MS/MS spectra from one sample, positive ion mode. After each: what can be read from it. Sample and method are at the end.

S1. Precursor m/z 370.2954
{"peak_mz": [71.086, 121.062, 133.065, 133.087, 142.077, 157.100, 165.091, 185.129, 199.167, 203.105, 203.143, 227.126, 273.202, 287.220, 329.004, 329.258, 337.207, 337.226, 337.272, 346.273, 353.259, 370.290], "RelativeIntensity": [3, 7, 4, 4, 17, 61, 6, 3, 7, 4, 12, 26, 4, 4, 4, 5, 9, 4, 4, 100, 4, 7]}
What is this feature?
Composition C21H40NO4+; not identified further. A better scan would help confirm this. RT 96 s.

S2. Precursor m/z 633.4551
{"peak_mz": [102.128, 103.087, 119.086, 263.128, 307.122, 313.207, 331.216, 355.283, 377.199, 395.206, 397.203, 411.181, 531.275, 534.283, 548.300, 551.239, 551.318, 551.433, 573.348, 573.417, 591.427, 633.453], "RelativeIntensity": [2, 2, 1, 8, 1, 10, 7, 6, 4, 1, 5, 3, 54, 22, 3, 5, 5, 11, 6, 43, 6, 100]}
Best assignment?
Best ion formula, uncertain: C32H66NaO10+. This ion alone may not settle the call. RT 132 s.

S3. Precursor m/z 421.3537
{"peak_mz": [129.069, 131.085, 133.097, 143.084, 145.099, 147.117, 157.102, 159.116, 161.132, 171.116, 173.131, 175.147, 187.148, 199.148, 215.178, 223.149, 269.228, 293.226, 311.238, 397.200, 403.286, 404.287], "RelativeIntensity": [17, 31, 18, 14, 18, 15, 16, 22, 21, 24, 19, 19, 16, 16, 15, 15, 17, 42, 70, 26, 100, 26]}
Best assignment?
Best ion formula, uncertain: C23H49O6+. A better scan would help confirm this. RT 127 s.

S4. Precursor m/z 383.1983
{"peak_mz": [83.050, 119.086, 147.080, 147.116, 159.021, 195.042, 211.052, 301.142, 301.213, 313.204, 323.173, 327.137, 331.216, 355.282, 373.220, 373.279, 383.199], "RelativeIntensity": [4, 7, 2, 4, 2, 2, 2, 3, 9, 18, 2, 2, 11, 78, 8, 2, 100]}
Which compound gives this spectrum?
Fragments with one fitting formula: 119.086 C9H11+, 83.050 C5H7O+. RT 135 s.

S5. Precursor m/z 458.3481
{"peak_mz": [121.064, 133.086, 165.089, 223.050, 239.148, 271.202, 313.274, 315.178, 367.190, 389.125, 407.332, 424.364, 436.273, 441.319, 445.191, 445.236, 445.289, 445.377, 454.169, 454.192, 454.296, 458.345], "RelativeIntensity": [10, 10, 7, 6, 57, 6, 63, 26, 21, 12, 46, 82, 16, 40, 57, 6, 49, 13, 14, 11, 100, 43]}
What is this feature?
Composition C25H48NO6+; not identified further. A better scan would help confirm this. Some main peaks are unassigned, so the spectrum may be mixed. RT 98 s.

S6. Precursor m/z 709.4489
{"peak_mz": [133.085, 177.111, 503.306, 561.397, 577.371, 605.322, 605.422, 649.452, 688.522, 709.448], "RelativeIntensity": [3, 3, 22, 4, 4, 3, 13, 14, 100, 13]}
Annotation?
Best ion formula, uncertain: C34H70KO12+. This ion alone may not settle the call. Some main peaks are unassigned, so the spectrum may be mixed. RT 94 s.

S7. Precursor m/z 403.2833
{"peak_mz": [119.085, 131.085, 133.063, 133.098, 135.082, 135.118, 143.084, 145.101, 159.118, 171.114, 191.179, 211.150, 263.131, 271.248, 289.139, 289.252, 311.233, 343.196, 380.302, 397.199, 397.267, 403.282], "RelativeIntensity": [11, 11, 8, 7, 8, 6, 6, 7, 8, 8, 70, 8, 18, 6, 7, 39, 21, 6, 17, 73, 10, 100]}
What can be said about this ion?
Best ion formula, uncertain: C25H39O4+. RT 126 s.

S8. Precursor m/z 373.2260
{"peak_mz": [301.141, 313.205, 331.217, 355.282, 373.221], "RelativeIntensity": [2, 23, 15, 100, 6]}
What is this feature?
Precursor loses C2H2O to 331.217, C2H4O2 to 313.205. RT 135 s.

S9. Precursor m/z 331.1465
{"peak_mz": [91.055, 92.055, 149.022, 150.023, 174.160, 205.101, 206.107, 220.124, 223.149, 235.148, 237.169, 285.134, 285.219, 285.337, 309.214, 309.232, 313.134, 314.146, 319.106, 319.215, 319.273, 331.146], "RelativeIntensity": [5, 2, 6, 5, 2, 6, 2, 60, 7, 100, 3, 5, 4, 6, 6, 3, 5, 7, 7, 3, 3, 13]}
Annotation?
Tentative formulas, best first: C18H20FN2O3+ (score 0.55, explains 63%); C18H23N2O2S+ (score 0.13, explains 60%). Top candidate: [M+H]+ of C18H19FN2O3. Under C18H20FN2O3+: fragment formulas: 313.134 C18H18FN2O2+, 235.148 C15H20FO+, 149.022 C8H5O3+. RT 108 s.

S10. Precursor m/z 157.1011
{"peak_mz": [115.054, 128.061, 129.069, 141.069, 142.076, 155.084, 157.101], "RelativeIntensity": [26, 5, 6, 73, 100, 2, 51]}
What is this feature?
Composition C12H13+; not identified further. RT 90 s.

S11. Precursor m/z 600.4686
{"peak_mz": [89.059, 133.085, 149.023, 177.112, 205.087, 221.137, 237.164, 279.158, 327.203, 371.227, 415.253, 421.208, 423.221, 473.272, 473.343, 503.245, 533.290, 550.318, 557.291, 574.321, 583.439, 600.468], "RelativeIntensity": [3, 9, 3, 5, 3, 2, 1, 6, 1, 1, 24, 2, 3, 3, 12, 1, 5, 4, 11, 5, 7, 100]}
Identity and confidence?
Tentatively Polidocanol, CCCCCCCCCCCCOCCOCCOCCOCCOCCOCCOCCOCCOCCO or a related isomer (C30H62O10, [M+NH4]+). RT 99 s.
Structure candidates for C30H62O10 [M+NH4]+, most likely first: Polidocanol, CCCCCCCCCCCCOCCOCCOCCOCCOCCOCCOCCOCCOCCO, p=0.46; CCCCCCCCCCC(C)OCCOCCOCCOCCOCCOCCOCCOCCOCCO (in silico), p=0.04; none of these, p=0.50
Annotated peaks: 89.059: C4H9O2+; 133.085: C6H13O3+; 149.023: C8H5O3+; 177.112: C8H17O4+; 205.087: C12H13O3+; 221.137: C10H21O5+; 237.164: C18H21+; 279.158: C16H23O4+; 327.203: C14H31O8+; 371.227: C16H35O9+; 415.253: C18H39O10+; 583.439: C30H63O10+; 600.468: precursor

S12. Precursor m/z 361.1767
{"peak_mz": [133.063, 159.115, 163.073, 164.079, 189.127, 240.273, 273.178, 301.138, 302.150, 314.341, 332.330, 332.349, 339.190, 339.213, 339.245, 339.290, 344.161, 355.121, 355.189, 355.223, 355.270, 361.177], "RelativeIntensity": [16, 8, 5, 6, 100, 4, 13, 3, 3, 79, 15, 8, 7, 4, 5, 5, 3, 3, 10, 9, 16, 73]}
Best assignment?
Best ion formula, uncertain: C22H26NaO3+. This ion alone may not settle the call. RT 91 s.

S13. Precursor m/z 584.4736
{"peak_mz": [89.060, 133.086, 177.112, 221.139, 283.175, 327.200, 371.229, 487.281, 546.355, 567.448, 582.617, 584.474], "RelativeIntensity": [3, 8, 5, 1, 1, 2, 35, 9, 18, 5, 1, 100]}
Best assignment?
Tentatively CCCCCCCCCCCCCCOCCOCCOCCOCCOCCOCCOCCOCCO or a related isomer (C30H62O9, [M+NH4]+). RT 137 s.
Structure candidates for C30H62O9 [M+NH4]+, most likely first: CCCCCCCCCCCCCCOCCOCCOCCOCCOCCOCCOCCOCCO, p=0.42; CCCCCCCCCCCCC(C)OCCOCCOCCOCCOCCOCCOCCOCCO (in silico), p=0.05; none of these, p=0.53
Annotated peaks: 89.060: C4H9O2+; 133.086: C6H13O3+; 177.112: C8H17O4+; 327.200: C14H31O8+; 371.229: C16H35O9+; 567.448: C30H63O9+; 584.474: precursor

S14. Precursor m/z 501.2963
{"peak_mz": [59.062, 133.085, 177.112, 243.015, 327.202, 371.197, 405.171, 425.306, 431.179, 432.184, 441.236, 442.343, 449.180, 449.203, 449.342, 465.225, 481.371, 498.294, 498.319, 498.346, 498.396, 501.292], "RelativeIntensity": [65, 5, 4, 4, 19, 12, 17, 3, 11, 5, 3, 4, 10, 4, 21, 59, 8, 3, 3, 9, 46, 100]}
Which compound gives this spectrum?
Composition C24H47NaO7P+; not identified further. This ion alone may not settle the call. Some main peaks are unassigned, so the spectrum may be mixed. RT 78 s.

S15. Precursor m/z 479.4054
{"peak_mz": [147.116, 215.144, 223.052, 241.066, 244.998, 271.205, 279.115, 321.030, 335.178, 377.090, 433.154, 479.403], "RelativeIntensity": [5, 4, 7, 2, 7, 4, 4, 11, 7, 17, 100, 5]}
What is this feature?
Best ion formula, uncertain: C25H55N2O6+. This ion alone may not settle the call. Some main peaks are unassigned, so the spectrum may be mixed. RT 124 s.

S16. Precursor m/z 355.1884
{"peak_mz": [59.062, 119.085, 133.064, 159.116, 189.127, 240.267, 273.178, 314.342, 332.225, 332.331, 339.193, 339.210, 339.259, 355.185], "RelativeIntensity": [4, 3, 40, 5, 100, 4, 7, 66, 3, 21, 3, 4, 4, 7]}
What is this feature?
Best ion formula, uncertain: C22H27O4+. RT 90 s.
Annotated peaks: 133.064: C9H9O+; 159.116: C12H15+; 189.127: C13H17O+

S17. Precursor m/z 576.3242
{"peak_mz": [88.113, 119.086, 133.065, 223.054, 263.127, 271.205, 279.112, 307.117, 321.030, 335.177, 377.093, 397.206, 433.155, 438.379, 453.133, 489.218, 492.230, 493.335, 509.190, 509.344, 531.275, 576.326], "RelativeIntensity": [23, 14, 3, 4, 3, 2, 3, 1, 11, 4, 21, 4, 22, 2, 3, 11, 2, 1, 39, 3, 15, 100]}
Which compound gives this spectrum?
Fragments with one fitting formula: 119.086 C9H11+, 88.113 C5H14N+. RT 130 s.

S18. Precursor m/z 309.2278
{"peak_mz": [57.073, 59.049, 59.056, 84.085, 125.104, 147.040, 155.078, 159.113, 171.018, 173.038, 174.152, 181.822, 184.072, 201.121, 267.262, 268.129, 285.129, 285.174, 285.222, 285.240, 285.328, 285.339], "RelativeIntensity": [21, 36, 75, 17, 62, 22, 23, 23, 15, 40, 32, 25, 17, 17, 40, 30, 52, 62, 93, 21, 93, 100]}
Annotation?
Fragments with one fitting formula: 59.049 C3H7O+. RT 108 s.

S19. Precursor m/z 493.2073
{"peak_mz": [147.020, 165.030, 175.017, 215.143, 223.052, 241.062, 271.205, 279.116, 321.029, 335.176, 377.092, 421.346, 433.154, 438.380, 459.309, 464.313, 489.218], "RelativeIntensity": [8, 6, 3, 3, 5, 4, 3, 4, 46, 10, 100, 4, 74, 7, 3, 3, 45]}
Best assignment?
Tentative formulas, best first: C26H29N4O6+ (score 0.17, explains 70%). RT 130 s.

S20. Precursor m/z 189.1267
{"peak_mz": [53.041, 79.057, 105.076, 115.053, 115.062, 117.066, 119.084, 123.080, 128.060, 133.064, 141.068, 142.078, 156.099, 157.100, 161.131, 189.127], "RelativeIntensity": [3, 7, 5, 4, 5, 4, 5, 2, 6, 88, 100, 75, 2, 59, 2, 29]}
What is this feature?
Composition C13H17O+; not identified further. A better scan would help confirm this. RT 90 s.
Structure candidates for C13H16O [M+H]+, most likely first: 1-(4-ethylphenyl)-3-methylbut-2-en-1-one, CCc1ccc(C(=O)C=C(C)C)cc1, p=0.11; none of these, p=0.89
Annotated peaks: 133.064: C9H9O+; 141.068: C11H9+; 157.100: C12H13+; 189.127: precursor

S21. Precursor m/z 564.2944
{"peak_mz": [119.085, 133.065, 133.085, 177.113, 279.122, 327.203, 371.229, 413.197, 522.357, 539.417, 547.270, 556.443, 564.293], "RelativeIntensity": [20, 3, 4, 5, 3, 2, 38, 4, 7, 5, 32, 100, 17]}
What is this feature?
Precursor loses NH3 to 547.270. Fragments with one fitting formula: 119.085 C9H11+. RT 91 s.

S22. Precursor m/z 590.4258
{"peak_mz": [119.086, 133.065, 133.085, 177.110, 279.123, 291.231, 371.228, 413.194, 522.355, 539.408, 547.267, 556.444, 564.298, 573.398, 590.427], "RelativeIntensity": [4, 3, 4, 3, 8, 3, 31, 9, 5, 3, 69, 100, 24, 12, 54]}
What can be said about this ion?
Best ion formula, uncertain: C31H60NO9+. A better scan would help confirm this. Some main peaks are unassigned, so the spectrum may be mixed. RT 91 s.

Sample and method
Method: QTOF positive mode
Run type: pooled QC
Title: Metabolomics Workbench ST000681 - GNPS - Retinal tissue knockout to study efflux of cholesterol (AGCA1/G1 double KO - TY and LysM cre)
Repository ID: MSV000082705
